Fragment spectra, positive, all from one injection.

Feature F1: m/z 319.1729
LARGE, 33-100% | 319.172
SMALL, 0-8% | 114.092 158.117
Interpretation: Composition C13H28NaO7+; not identified further. This ion alone may not settle the call. Eluted at 120 s.

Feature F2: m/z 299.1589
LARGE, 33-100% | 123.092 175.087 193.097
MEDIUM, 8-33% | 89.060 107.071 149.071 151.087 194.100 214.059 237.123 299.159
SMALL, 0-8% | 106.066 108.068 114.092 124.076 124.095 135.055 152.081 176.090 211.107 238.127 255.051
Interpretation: Best ion formula, uncertain: C14H23N2O5+. Eluted at 119 s.
Assigned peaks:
89.060 C4H9O2+
106.066 C7H8N+
107.071 C4H11O3+
114.092 C6H12NO+
123.092 C7H11N2+
135.055 C7H7N2O+
149.071 C8H9N2O+
151.087 C8H11N2O+
193.097 C10H13N2O2+
237.123 C12H17N2O3+ (loss of C2H6O2)
299.159 C14H23N2O5+ precursor

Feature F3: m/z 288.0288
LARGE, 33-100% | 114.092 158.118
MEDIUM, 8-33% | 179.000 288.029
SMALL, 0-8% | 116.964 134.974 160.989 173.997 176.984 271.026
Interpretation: Reads as iron adduct ion (FeC10H16O6+). A better scan would help confirm this. Eluted at 118 s.

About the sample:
Sample origin: Homo sapiens
MS platform: Q Exactive
Study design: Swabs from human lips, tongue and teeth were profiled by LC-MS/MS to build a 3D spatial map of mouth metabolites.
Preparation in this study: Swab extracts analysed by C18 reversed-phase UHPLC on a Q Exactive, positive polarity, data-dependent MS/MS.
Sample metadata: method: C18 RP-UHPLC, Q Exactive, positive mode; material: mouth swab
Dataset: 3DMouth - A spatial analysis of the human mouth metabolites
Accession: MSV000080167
